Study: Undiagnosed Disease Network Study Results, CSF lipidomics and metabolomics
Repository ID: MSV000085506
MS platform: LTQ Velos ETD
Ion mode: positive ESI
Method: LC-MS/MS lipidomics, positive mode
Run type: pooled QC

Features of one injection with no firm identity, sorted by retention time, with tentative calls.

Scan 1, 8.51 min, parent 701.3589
401.210:100% "C20H34O6P+"|245.094:37% "C11H18O4P+"|241.063:21% "C11H14O4P+"|189.032:15% "C7H10O4P+"
What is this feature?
Tentative composition C35H59O10P2+. (p = 0.75)

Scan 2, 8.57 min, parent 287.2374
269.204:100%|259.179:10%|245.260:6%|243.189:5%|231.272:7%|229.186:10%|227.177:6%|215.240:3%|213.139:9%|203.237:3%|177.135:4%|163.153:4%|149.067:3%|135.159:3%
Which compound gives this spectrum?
Tentative composition C20H31O+. This scan alone may not settle the call. Much of the strong signal is not assigned to this ion.

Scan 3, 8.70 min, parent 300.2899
300.290:54% "C18H38NO2+ precursor"|283.264:100% "C18H35O2+ (loss of NH3)"|282.280:33% "C18H36NO+ (loss of H2O)"|239.238:8% "C16H31O+ (loss of C2H7NO)"|123.117:6% "C9H15+ (loss of C9H23NO2)"|109.101:11% "C8H13+ (loss of C10H25NO2)"|97.101:4% "C7H13+"|95.085:15% "C7H11+"
What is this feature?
[M+H]+ of C18H37NO2; probably Palmitoylethanolamide, CCCCCCCCCCCCCCCC(=O)NCCO or a near isomer. Likely class: Organonitrogen compounds. (p = 0.75).
Candidates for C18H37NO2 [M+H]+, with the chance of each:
  0.75 Palmitoylethanolamide, CCCCCCCCCCCCCCCC(=O)NCCO
  0.04 2-aminoethyl hexadecanoate, CCCCCCCCCCCCCCCC(=O)OCCN
  0.21 other

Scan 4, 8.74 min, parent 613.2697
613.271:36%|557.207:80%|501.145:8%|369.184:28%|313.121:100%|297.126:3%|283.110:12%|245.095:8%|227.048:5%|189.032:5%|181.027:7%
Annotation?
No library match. Ranked ion formulas (unconfirmed): C30H47O9P2+, score 0.41; C35H43NaO6P+, score 0.09. Losses from the precursor: C4H8 to 557.207.

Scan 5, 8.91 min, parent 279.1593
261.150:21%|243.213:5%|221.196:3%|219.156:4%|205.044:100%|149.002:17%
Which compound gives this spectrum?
Ion formula C16H23O4+; adduct and structure open. This scan alone may not settle the call. Much of the strong signal is not assigned to this ion.

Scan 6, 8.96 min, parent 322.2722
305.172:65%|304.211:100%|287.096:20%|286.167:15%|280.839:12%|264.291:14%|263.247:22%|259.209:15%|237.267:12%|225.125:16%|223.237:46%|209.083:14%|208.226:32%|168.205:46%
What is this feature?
Ion formula C18H37NNaO2+; adduct and structure open. This ion alone may not settle the call.

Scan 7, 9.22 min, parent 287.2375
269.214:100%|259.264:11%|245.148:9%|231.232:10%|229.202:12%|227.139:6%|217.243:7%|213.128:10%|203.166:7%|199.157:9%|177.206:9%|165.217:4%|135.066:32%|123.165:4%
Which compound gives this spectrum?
Tentative composition C20H31O+. This scan alone may not settle the call.

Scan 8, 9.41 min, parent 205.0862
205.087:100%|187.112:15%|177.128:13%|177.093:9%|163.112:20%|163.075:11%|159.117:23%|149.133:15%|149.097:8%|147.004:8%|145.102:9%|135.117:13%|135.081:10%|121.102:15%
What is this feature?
Tentative composition C12H13O3+. This scan alone may not settle the call.

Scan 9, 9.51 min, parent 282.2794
282.280:100% "C18H36NO+ precursor"|265.253:27% "C18H33O+ (loss of NH3)"|247.243:30% "C18H31+ (loss of H2O + NH3)"|163.148:6%|149.133:9% "C11H17+ (loss of C7H19NO)"|142.123:5% "C8H16NO+ (loss of C10H20)"|135.117:9% "C10H15+ (loss of C8H21NO)"|128.107:8% "C7H14NO+ (loss of C11H22)"|121.101:6% "C9H13+ (loss of C9H23NO)"|114.091:9% "C6H12NO+ (loss of C12H24)"|111.117:8% "C8H15+ (loss of C10H21NO)"|109.101:7% "C8H13+ (loss of C10H23NO)"|97.101:11% "C7H13+ (loss of C11H23NO)"|95.085:7% "C7H11+ (loss of C11H25NO)"
Identity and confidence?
A weak lead: FA 18:1 amide, C18H35NO, [M+H]+. (p = 0.61)

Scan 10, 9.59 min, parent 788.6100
313.311:6% "C20H41O2+"|221.139:6% "C10H21O5+"|177.113:37% "C8H17O4+"|175.097:4% "C8H15O4+"|133.086:100% "C6H13O3+"|131.071:6% "C6H11O3+"|117.091:13% "C6H13O2+"|111.117:6% "C8H15+"|97.101:8% "C7H13+"
Which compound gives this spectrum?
[M+NH4]+ of C40H82O13; a weak lead is CCCCCCCCCCCCCCCCOCCOCCOCCOCCOCCOCCOCCOCCOCCOCCOCCOCCO or something close to it. (p = 0.58).
Candidates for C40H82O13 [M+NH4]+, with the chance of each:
  0.58 CCCCCCCCCCCCCCCCOCCOCCOCCOCCOCCOCCOCCOCCOCCOCCOCCOCCO
  0.04 CCCCCCCCC(CCCCCC)COCCOCCOCCOCCOCCOCCOCCOCCOCCOCCOCCOCCO
  0.38 other

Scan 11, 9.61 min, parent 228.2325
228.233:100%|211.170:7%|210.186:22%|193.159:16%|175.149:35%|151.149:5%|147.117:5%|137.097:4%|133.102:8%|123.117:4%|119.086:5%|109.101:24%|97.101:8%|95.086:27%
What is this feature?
Tentative composition C14H30NO+. This scan alone may not settle the call.

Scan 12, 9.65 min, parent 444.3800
427.413:22%|426.366:6%|409.001:5%|343.380:3%|342.374:100% "C22H48NO+ (loss of C2H2N2O3)"
What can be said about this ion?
Tentative composition C24H50N3O4+. This scan alone may not settle the call. (p = 0.69)

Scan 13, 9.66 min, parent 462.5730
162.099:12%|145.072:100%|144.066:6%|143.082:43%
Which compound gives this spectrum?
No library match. No formula scored well. Low-mass fragments fit 144.066 C6H10NO3+, 143.082 C6H11N2O2+.

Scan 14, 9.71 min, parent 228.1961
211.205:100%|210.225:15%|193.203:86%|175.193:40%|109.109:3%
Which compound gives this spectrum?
Ion formula C13H26NO2+; adduct and structure open. This scan alone may not settle the call. Much of the strong signal is not assigned to this ion.

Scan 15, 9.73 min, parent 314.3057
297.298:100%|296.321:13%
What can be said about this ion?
Ion formula C19H40NO2+; adduct and structure open. Much of the strong signal is not assigned to this ion.

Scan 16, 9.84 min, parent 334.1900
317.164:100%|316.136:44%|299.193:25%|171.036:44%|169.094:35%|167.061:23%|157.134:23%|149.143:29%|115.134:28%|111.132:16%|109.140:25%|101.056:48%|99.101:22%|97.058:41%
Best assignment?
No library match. No formula scored well. Losses from the precursor: NH3 to 317.164. Low-mass fragments fit 157.134 C8H17N2O+.

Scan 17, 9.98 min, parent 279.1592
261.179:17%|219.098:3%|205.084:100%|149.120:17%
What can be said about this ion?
Ion formula C16H23O4+; adduct and structure open. This scan alone may not settle the call.

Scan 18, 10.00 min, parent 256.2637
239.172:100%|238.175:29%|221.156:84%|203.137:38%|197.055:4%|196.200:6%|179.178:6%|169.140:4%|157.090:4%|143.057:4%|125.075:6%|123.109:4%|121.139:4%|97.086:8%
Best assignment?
Tentative composition C16H34NO+. This scan alone may not settle the call.

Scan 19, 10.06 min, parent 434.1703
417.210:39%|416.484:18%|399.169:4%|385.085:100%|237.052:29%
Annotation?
Tentative composition C22H26F2N3O2S+. This scan alone may not settle the call. Much of the strong signal is not assigned to this ion.

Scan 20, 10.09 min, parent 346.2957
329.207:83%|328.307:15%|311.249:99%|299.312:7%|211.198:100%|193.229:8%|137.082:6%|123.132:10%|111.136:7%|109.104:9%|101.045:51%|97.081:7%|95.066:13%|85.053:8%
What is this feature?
Tentative composition C19H40NO4+. This scan alone may not settle the call. Much of the strong signal is not assigned to this ion.

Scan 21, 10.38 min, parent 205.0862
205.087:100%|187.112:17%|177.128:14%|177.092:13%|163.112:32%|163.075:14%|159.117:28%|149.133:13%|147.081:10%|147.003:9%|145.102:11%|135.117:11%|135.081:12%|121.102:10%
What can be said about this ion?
Tentative composition C12H13O3+. This scan alone may not settle the call.

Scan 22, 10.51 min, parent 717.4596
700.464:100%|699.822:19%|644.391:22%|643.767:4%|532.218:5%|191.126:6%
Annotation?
Tentative composition C42H61N4O6+. This scan alone may not settle the call. Much of the strong signal is not assigned to this ion.

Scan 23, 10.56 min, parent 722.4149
722.416:100% "C42H57N3NaO6+ precursor"|532.279:46% "C29H39N3NaO5+ (loss of C13H18O)"|213.126:16% "C13H18NaO+"|191.144:2% "C13H19O+"
Annotation?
[M+Na]+ of C42H57N3O6; best candidate, uncertain: Antioxidant TH-1790, Cc1cc(C(C)(C)C)c(O)c(C)c1Cn1c(=O)n(Cc2c(C)cc(C(C)(C)C)c(O)c2C)c(=O)n(Cc2c(C)cc(C(C)(C)C)c(O)c2C)c1=O. Likely class: Benzene and substituted derivatives. (p = 0.57).
Candidates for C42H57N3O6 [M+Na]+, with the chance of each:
  0.57 Antioxidant TH-1790, Cc1cc(C(C)(C)C)c(O)c(C)c1Cn1c(=O)n(Cc2c(C)cc(C(C)(C)C)c(O)c2C)c(=O)n(Cc2c(C)cc(C(C)(C)C)c(O)c2C)c1=O
  0.04 CCc1cc(Cn2c(=O)n(Cc3cc(CC)c(O)c(C(C)(C)C)c3)c(=O)n(Cc3cc(CC)c(O)c(C(C)(C)C)c3)c2=O)cc(C(C)(C)C)c1O
  0.04 CC(C)c1cc(Cn2c(=O)n(Cc3cc(C(C)C)c(O)c(C(C)C)c3)c(=O)n(Cc3cc(C(C)C)c(O)c(C(C)C)c3)c2=O)cc(C(C)C)c1O
  0.35 other

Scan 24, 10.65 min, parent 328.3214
328.322:88% "C20H42NO2+ precursor"|312.299:12%|311.295:100% "C20H39O2+ (loss of NH3)"|310.311:30% "C20H40NO+ (loss of H2O)"|267.269:6% "C18H35O+ (loss of C2H7NO)"|123.117:6% "C9H15+"|111.117:4%|109.101:9% "C8H13+"|97.101:6% "C7H13+"|95.086:12% "C7H11+"
Best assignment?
[M+H]+ of C20H41NO2; probably NAE 18:0, CCCCCCCCCCCCCCCCCC(=O)NCCO or a near isomer. Likely class: Organonitrogen compounds. (p = 0.70).
Candidates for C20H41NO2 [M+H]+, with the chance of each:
  0.70 NAE 18:0, CCCCCCCCCCCCCCCCCC(=O)NCCO
  0.30 other

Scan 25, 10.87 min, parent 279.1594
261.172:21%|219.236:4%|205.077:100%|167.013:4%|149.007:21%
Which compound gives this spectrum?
Ion formula C16H23O4+; adduct and structure open. This scan alone may not settle the call. Much of the strong signal is not assigned to this ion.

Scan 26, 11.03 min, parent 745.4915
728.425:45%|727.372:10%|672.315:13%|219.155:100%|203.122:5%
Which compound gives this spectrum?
Tentative composition C44H65N4O6+. This ion alone may not settle the call. Much of the strong signal is not assigned to this ion.

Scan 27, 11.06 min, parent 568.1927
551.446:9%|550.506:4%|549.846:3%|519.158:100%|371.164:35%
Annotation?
Likely siloxane background ion. This scan alone may not settle the call. (p = 0.93)

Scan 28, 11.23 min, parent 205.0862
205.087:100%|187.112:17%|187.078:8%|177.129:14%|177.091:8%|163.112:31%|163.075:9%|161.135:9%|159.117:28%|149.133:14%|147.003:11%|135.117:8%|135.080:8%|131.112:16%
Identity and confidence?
Tentative composition C12H13O3+. This scan alone may not settle the call.

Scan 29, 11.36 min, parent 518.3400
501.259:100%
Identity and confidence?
Tentative composition C30H49NO4P+. This ion alone may not settle the call. Much of the strong signal is not assigned to this ion.
